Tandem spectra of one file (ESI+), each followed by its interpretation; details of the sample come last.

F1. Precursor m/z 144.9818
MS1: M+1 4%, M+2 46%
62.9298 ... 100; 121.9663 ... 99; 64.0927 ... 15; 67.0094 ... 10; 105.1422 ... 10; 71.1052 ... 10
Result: Likely inorganic or metal-containing ion. (p = 0.65). RT 88 s.

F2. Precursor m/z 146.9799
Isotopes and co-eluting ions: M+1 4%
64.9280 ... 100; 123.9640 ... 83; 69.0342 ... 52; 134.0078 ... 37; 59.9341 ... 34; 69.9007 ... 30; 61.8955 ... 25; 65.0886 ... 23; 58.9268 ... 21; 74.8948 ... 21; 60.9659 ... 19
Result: Likely inorganic or metal-containing ion. (p = 0.65). RT 88 s.

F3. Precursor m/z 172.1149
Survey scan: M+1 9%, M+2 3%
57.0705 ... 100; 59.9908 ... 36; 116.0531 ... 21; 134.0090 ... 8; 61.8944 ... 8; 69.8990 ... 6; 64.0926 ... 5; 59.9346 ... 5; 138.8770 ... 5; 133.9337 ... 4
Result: Ion C9H18NS+, likely [M+H]+ of C9H17NS; structure open. (p = 0.76). RT 165 s.
Possible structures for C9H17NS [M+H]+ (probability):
- CC1=NC(CC(C)C)SC1C 0.12
- other 0.88
Peak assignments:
- m/z 57.0705 C4H9+
- m/z 59.9908 CH2NS+
- m/z 116.0531 C5H10NS+ loss of C4H8

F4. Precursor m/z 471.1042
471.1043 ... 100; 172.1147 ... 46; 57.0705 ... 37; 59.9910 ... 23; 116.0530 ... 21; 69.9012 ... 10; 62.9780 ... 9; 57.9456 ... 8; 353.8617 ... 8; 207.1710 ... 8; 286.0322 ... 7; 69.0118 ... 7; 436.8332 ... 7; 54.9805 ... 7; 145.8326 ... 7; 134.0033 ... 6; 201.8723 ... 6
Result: Likely aluminium adduct ion: AlC17H25O12Na+. (p = 0.61). RT 167 s.

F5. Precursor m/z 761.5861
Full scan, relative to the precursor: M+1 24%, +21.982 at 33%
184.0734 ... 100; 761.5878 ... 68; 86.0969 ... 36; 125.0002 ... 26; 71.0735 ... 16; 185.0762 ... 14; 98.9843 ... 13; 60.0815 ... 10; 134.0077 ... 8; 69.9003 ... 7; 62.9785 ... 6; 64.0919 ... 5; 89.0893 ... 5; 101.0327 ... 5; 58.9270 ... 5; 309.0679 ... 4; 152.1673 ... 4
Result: Composition C42H83NO8P+; not identified further. What was isolated is the M+1 isotope of that ion. (p = 0.97). RT 177 s.

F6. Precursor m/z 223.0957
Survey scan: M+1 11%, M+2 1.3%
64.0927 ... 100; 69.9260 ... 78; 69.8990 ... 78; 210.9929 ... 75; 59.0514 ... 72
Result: Composition C12H15O4+; not identified further. A better scan would help confirm this. Much of the strong signal is not assigned to this ion. RT 178 s.

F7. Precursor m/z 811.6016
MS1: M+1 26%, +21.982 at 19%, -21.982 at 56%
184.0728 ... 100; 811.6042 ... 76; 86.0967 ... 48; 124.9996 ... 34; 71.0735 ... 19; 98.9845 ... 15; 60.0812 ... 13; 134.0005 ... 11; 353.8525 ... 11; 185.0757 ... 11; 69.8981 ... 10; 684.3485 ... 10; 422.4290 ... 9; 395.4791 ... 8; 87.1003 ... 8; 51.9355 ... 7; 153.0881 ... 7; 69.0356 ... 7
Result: Likely the lipid PC 38:4 (C46H84NO8P, [M+H]+). What was isolated is the M+1 isotope of that ion. (p = 0.88). RT 181 s.

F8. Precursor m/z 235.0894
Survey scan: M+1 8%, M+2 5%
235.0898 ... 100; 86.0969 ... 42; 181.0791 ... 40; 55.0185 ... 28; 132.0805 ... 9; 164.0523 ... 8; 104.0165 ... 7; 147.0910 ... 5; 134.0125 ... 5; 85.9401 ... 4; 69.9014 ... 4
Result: Ion C12H15N2OS+, likely [M+H]+ of C12H14N2OS; structure open. Likely class: Benzene and substituted derivatives. (p = 0.92). RT 182 s.
Possible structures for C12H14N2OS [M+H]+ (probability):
- 2-(2,6-dimethylphenyl)imino-1,3-thiazinan-4-one, Cc1cccc(C)c1N=C1NC(=O)CCS1 0.49
- 2-(2,4-dimethylphenyl)imino-1,3-thiazinan-4-one, Cc1ccc(N=C2NC(=O)CCS2)c(C)c1 0.13
- other 0.38
Peak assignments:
- m/z 55.0185 C3H3O+
- m/z 104.0165 C3H6NOS+
- m/z 132.0805 C9H10N+
- m/z 147.0910 C9H11N2+ loss of C3H4OS
- m/z 164.0523 C9H10NS+ loss of C3H5NO
- m/z 181.0791 C9H13N2S+ loss of C3H2O
- m/z 235.0898 C12H15N2OS+ (precursor)

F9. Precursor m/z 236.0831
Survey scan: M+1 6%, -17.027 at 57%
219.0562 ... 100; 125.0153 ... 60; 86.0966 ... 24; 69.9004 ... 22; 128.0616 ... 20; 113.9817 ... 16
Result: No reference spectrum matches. Tentative formulas, best first: C13H15ClNO+ (76% of fragment height); C12H15NO2P+ (76% of fragment height). RT 183 s.

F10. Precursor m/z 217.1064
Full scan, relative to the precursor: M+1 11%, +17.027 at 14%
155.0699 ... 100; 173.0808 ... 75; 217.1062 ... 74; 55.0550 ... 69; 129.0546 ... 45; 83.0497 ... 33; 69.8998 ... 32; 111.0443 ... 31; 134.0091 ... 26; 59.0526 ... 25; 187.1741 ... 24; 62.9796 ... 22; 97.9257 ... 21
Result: Best ion formula, uncertain: C10H17O5+. This spectrum alone may not be enough to confirm it. (p = 0.71). RT 188 s.
Possible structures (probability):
- Lactone G (AA-DEG), O=C1CCCCC(=O)OCCOCCO1 as [M+H]+ 0.27
- bis(2-hydroxyethyl) hexanedioate, O=C(CCCCC(=O)OCCO)OCCO as [M+H-H2O]+ 0.11
- other 0.62
Peak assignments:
- m/z 55.0550 C4H7+
- m/z 83.0497 C5H7O+
- m/z 111.0443 C6H7O2+
- m/z 129.0546 C6H9O3+ loss of C4H8O2
- m/z 155.0699 C8H11O3+ loss of C2H6O2
- m/z 173.0808 C8H13O4+ loss of C2H4O
- m/z 217.1062 C10H17O5+ (precursor)

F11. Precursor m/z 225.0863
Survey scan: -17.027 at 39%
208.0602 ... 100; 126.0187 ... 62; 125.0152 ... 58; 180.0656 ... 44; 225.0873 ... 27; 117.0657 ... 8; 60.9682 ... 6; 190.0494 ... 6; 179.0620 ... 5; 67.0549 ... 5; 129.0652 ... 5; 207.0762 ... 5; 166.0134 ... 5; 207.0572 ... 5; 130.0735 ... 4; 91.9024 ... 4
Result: Composition C12H15ClNO+; not identified further. What was isolated is the M+1 isotope of that ion. RT 189 s.

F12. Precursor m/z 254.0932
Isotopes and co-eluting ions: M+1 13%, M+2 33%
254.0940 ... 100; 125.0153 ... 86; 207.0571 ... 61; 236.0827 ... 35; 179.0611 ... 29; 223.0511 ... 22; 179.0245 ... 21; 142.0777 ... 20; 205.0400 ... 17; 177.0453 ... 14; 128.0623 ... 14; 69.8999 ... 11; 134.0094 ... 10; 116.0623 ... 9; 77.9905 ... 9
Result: Ion C13H17ClNO2+, likely [M+H]+ of C13H16ClNO2; structure open. (p = 0.77). RT 189 s.
Possible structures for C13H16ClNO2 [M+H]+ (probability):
- Cyclohexanone, 2-(2-chlorophenyl)-6-hydroxy-2-(methylamino), CNC1(c2ccccc2Cl)CCCC(O)C1=O 0.29
- CNC1(c2ccccc2Cl)CCC(O)CC1=O 0.10
- 4-Hydroxyketamine, CNC1(c2ccccc2Cl)CC(O)CCC1=O 0.05
- CNC1(c2c(O)cccc2Cl)CCCCC1=O (in silico) 0.04
- other 0.52
Peak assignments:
- m/z 116.0623 C9H8+•
- m/z 125.0153 C7H6Cl+
- m/z 128.0623 C10H8+•
- m/z 142.0777 C11H10+•
- m/z 207.0571 C12H12ClO+ loss of CH5NO
- m/z 223.0511 C12H12ClO2+ loss of CH5N
- m/z 236.0827 C13H15ClNO+ loss of H2O
- m/z 254.0940 C13H17ClNO2+ (precursor)

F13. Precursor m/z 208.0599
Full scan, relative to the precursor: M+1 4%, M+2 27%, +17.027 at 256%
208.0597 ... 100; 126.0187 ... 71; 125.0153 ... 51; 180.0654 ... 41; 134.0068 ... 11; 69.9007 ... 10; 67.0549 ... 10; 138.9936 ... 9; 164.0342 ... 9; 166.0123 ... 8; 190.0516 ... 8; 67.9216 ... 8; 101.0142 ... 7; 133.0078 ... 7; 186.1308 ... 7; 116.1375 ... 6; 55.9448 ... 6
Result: Composition C12H12ClO+; not identified further. What was isolated is the M+1 isotope of that ion. RT 190 s.

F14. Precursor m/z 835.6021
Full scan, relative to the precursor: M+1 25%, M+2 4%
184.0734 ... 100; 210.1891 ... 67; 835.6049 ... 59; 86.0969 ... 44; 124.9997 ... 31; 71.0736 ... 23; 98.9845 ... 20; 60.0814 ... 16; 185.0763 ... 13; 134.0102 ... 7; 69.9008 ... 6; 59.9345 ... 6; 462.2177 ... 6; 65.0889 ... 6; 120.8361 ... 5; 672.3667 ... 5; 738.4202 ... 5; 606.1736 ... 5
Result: Likely the lipid PC 40:6 (C48H84NO8P, [M+H]+). What was isolated is the M+1 isotope of that ion. (p = 0.88). RT 191 s.

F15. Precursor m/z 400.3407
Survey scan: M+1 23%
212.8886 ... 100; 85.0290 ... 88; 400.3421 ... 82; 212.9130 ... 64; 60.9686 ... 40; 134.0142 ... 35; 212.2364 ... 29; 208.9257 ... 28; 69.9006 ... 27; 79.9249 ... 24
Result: Best ion formula, uncertain: C23H46NO4+. Much of the strong signal is not assigned to this ion. RT 195 s.

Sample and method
Source: Mus musculus
Acquired on: Thermo Q Exactive Orbitrap
Preparation in this study: Retinas extracted in 80% methanol with isotope-labelled amino acid standards, bead homogenized, dried, reconstituted in water. Z-HILIC/pHILIC column, pH 9 gradient, Q Exactive Orbitrap with polarity switching.
This injection: health: oxygen-induced retinopathy; strain: C57BL/6J; treatment: vehicle (PBS); material: retina; time: postnatal day 17
Dataset: Exogenous L-serine supply protects against retinopathy of prematurity in a murine model
